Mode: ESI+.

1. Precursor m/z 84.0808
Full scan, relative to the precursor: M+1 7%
s (>40%): 84.081 [C5H10N+ (precursor)]. m (10-40%): 52.963, 56.050 [C3H6N+ loss of C2H4], 69.051.
ID: C5H10N+; most likely C5H9N as [M+H]+. No structure assigned. Estimated probability 0.77. Elutes at 298 s. CE 57.
Possible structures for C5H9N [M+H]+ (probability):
Pentanenitrile, CCCCC#N, p=16%
2-Methylbutyronitrile, CCC(C)C#N, p=5%
1-methyl-1-azaspiro[2.2]pentane, CN1CC12CC2, p=3%
not listed, p=76%

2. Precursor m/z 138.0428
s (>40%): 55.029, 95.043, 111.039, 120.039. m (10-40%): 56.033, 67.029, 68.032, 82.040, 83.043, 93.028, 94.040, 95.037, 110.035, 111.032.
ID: By mass alone: 110.035 C4H4N3O+, 94.040 C4H4N3+, 82.040 C3H4N3+, 67.029 C3H3N2+, 55.029 C2H3N2+. The spectrum may be mixed. Elutes at 299 s. CE 57.

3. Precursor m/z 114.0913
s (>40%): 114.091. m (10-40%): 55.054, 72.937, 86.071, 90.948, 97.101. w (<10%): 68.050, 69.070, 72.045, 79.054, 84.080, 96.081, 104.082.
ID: The ion is C6H12NO+. The spectrum may be mixed. Elutes at 299 s. CE 57.

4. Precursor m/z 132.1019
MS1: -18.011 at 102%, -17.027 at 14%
s (>40%): 73.028 [C3H5O2+ loss of C3H9N], 90.904. m (10-40%): 61.964, 72.081 [C4H10N+ loss of C2H4O2], 86.096 [C5H12N+ loss of CH2O2], 90.085, 114.091 [C6H12NO+ loss of H2O].
ID: C6H14NO2+; most likely C6H13NO2 as [M+H]+. No structure assigned. Class: Carboxylic acids and derivatives. Estimated probability 0.84. Elutes at 299 s. CE 57.
Possible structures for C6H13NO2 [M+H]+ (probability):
Leucine, CC(C)CC(N)C(=O)O, p=33%
Isoleucine, CCC(C)C(N)C(=O)O, p=4%
N-Methylvaline, CNC(C(=O)O)C(C)C, p=3%
not listed, p=60%

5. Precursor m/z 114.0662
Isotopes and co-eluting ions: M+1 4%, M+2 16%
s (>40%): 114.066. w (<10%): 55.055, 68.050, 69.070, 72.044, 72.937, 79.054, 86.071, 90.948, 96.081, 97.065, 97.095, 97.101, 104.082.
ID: C4H8N3O+; most likely C4H7N3O as [M+H]+. No structure assigned. Elutes at 299 s. CE 57.

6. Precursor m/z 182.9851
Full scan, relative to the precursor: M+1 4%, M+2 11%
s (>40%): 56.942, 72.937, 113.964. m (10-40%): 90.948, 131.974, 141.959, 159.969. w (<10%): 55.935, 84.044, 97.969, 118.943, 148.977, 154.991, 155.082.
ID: Likely inorganic or metal-containing ion. Estimated probability 0.80. Elutes at 299 s. CE 57.

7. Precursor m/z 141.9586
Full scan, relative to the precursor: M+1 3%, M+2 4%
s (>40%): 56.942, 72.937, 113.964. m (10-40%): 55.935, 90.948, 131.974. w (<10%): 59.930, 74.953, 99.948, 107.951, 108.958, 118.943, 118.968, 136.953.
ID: Likely inorganic or metal-containing ion. Estimated probability 0.80. Elutes at 299 s. CE 57.

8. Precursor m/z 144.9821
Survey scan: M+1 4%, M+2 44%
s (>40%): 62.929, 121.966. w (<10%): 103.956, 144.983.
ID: Likely inorganic or metal-containing ion. Estimated probability 0.80. Elutes at 299 s. CE 57.

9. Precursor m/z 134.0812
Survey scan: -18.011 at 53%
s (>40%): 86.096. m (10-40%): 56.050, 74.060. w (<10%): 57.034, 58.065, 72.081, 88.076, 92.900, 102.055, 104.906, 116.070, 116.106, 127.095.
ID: C5H12NO3+; most likely C5H11NO3 as [M+H]+. No structure assigned. Elutes at 299 s. CE 57.

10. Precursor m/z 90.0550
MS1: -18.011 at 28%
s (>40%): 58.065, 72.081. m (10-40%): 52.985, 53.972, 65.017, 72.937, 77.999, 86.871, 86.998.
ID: The ion is C3H8NO2+. Much of the strong signal is not assigned to this ion. Elutes at 300 s. CE 57.

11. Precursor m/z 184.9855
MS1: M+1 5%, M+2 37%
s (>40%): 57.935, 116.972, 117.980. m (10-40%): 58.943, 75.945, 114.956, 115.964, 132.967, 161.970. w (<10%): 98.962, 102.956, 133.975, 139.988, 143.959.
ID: Likely inorganic or metal-containing ion. Estimated probability 0.80. Elutes at 300 s. CE 57.

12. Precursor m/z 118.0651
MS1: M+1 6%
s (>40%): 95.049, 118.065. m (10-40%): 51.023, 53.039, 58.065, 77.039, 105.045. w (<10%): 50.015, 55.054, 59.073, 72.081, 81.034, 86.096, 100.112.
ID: The ion is C8H8N+. Elutes at 300 s. CE 57.

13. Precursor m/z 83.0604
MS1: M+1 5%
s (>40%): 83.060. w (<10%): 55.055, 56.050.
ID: C4H7N2+; most likely C4H6N2 as [M+H]+. No structure assigned. Elutes at 300 s. CE 57.

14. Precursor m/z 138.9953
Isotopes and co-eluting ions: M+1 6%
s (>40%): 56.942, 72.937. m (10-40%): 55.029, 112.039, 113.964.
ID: Likely inorganic or metal-containing ion. Estimated probability 0.65. Elutes at 301 s. CE 57.

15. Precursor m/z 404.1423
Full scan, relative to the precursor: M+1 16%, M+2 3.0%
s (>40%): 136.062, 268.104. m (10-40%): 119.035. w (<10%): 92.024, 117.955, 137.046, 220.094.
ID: Candidate ion formulas, none certain: C15H18N9O5+ (score 0.80, explains 86%). Top candidate: [M+H]+ of C15H17N9O5. Under C15H18N9O5+: fragment formulas: 268.104 C10H14N5O4+, 137.046 C5H5N4O+, 136.062 C5H6N5+, 119.035 C5H3N4+. Elutes at 302 s. CE 57.

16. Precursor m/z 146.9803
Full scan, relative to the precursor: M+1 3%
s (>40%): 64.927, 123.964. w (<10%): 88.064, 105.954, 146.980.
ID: Likely inorganic or metal-containing ion. Estimated probability 0.80. Elutes at 303 s. CE 57.

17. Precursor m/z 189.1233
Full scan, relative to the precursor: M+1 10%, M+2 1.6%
s (>40%): 72.081 [C4H10N+]. m (10-40%): 55.054 [C4H7+]. w (<10%): 57.058, 189.123 [C8H17N2O3+ (precursor)].
ID: [M+H]+ of C8H16N2O3; a weak lead is Val-L-Ala, CC(NC(=O)C(N)C(C)C)C(=O)O or something close to it. Estimated probability 0.59. Elutes at 303 s. CE 57.
Possible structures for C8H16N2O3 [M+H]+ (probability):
Val-L-Ala, CC(NC(=O)C(N)C(C)C)C(=O)O, p=59%
not listed, p=41%

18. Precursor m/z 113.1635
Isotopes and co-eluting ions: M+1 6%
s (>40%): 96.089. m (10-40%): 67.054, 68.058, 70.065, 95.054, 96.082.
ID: No confident match or formula. Elutes at 303 s. CE 57.

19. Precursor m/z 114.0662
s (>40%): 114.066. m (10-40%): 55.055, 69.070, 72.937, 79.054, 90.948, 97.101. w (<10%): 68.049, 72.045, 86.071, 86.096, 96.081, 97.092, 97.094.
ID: Best ion formula, uncertain: C4H8N3O+. The spectrum may be mixed. Elutes at 304 s. CE 57.

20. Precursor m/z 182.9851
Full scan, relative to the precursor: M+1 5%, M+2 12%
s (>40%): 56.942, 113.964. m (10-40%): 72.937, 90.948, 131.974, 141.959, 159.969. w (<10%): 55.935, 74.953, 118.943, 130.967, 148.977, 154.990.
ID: Likely inorganic or metal-containing ion. Estimated probability 0.80. Elutes at 304 s. CE 57.

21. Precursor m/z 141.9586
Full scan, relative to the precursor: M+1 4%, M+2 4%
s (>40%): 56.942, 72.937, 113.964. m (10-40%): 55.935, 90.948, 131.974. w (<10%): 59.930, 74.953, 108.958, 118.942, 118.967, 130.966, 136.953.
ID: Likely inorganic or metal-containing ion. Estimated probability 0.80. Elutes at 304 s. CE 57.

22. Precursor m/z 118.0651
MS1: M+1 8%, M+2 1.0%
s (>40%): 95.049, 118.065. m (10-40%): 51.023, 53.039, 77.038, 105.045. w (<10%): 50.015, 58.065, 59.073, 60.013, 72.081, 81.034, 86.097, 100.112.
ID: The ion is C8H8N+. Elutes at 304 s. CE 57.

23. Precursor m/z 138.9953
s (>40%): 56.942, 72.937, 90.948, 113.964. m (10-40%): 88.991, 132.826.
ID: Likely inorganic or metal-containing ion. Estimated probability 0.80. Elutes at 305 s. CE 57.

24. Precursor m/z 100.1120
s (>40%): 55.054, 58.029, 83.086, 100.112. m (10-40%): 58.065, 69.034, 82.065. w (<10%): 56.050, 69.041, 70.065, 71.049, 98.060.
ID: The ion is C6H14N+. This scan alone may not settle the call. The spectrum may be mixed. Elutes at 306 s. CE 57.

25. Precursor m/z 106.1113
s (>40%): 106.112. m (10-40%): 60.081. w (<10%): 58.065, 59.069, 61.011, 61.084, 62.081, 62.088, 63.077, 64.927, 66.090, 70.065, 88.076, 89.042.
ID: By mass alone: 60.081 C3H10N+. Elutes at 306 s. CE 57.

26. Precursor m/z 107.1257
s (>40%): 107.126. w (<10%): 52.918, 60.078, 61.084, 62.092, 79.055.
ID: Neutral losses: C2H6O to 61.084. Elutes at 306 s. CE 57.

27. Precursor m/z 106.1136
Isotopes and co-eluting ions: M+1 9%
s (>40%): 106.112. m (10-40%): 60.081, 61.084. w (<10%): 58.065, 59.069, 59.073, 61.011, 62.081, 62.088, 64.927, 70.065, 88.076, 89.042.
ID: [M]+ of C5H14NO, probably Choline, C[N+](C)(C)CCO. The selected precursor is its M+2 isotope peak. Estimated probability 0.87. Elutes at 307 s. CE 57.

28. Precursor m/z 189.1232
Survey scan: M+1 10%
s (>40%): 72.081 [C4H10N+]. m (10-40%): 55.054 [C4H7+]. w (<10%): 57.057, 189.123 [C8H17N2O3+ (precursor)].
ID: [M+H]+ of C8H16N2O3; a weak lead is Val-L-Ala, CC(NC(=O)C(N)C(C)C)C(=O)O or something close to it. Estimated probability 0.59. Elutes at 308 s. CE 57.
Possible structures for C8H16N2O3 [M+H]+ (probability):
Val-L-Ala, CC(NC(=O)C(N)C(C)C)C(=O)O, p=59%
not listed, p=41%

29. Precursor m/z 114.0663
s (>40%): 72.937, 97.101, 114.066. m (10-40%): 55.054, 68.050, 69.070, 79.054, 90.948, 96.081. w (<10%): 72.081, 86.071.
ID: Best ion formula, uncertain: C4H8N3O+. The spectrum may be mixed. Elutes at 308 s. CE 57.

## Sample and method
Organism: Homo sapiens; Rickettsia parkeri
MS platform: Thermo Q Exactive HF hybrid Orbitrap
Time: 4 days
Treatment: Rickettsia parkeri infection
Material: A549 cells
Strain: A549
Sample: genotype: Rickettsia parkeri & human
Study: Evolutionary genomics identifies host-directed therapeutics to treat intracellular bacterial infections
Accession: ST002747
